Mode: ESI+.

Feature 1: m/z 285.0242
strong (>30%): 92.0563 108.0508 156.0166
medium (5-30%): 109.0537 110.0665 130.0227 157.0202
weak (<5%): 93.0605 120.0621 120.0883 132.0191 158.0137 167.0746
Best ion formula, uncertain: C10H10ClN4O2S+. A better scan would help confirm this. Much of the strong signal is not assigned to this ion. RT = 3.4 min

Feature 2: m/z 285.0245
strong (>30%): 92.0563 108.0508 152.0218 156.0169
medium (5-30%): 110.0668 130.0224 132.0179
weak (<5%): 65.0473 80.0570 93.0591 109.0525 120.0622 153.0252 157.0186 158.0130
Best ion formula, uncertain: C10H10ClN4O2S+. A better scan would help confirm this. Much of the strong signal is not assigned to this ion. RT = 3.4 min

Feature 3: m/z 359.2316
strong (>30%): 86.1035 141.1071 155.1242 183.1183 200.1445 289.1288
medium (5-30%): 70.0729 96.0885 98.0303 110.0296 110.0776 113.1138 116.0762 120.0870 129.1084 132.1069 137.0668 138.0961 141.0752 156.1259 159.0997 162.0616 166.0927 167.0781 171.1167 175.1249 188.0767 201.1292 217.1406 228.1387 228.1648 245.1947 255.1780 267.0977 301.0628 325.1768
Best ion formula, uncertain: C16H31N4O5+. A better scan would help confirm this. Much of the strong signal is not assigned to this ion. RT = 3.4 min

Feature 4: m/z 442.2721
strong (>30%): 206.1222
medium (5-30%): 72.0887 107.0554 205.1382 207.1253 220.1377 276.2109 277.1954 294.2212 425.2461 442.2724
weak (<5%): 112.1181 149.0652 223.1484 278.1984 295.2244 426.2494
Best ion formula, uncertain: C25H36N3O4+. A better scan would help confirm this. Much of the strong signal is not assigned to this ion. RT = 3.4 min

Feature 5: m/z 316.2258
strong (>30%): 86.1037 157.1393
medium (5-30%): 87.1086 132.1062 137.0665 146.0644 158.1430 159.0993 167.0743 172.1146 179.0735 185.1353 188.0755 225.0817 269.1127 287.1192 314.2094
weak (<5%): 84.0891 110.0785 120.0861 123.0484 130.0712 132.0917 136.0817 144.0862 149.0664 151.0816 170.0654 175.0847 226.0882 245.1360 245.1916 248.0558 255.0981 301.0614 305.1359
Best ion formula, uncertain: C15H30N3O4+. Much of the strong signal is not assigned to this ion. RT = 3.4 min

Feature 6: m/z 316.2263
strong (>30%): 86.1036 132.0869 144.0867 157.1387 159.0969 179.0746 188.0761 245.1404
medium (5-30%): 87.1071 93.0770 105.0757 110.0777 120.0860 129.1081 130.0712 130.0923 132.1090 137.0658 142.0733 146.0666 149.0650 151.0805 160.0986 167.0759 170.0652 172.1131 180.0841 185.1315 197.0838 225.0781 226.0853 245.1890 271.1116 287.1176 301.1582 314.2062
Best ion formula, uncertain: C15H30N3O4+. A better scan would help confirm this. Much of the strong signal is not assigned to this ion. RT = 3.4 min

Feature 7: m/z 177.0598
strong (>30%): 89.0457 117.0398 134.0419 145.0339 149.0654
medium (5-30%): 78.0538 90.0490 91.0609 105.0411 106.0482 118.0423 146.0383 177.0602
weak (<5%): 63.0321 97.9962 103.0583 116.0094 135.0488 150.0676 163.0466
Best ion formula, uncertain: C7H13O3S+. A better scan would help confirm this. Much of the strong signal is not assigned to this ion. RT = 3.5 min

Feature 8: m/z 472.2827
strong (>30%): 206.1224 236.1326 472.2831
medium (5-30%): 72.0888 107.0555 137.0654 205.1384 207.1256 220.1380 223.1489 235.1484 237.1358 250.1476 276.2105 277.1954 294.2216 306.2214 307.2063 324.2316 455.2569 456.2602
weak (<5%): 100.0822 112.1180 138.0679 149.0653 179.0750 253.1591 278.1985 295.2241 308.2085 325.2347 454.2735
Best ion formula, uncertain: C26H38N3O5+. RT = 3.4 min.
Peaks: 223.1489 C17H19+; 235.1484 C18H19+; 253.1591 C18H21O+; 455.2569 C26H35N2O5+; 472.2831 C26H38N3O5+ precursor
Possible structures for C26H37N3O5 [M+H]+ (probability): COc1cc(CCC(=O)NCCCN(CCCCN)C(=O)CCc2ccc(O)cc2)ccc1O (in silico): 7%; COc1cc(CCC(=O)NCCCCNCCCNC(=O)CCc2ccc(O)cc2)ccc1O (in silico): 3%; none of these: 90%

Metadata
Organism: Mus musculus
Mass spectrometer: impact
Preparation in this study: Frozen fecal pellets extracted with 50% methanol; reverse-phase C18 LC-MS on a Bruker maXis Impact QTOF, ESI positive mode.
Latitude and longitude as deposited: 32.84 N, 117.26 W
Treatment: Trypanosoma cruzi infection (CL+Luc)
Health: Chagas disease (infected)
Material: feces
Infection phase: post
Extract: 50% methanol
Method: LC-MS C18 positive ESI, maXis Impact
Time: day 14 post-infection
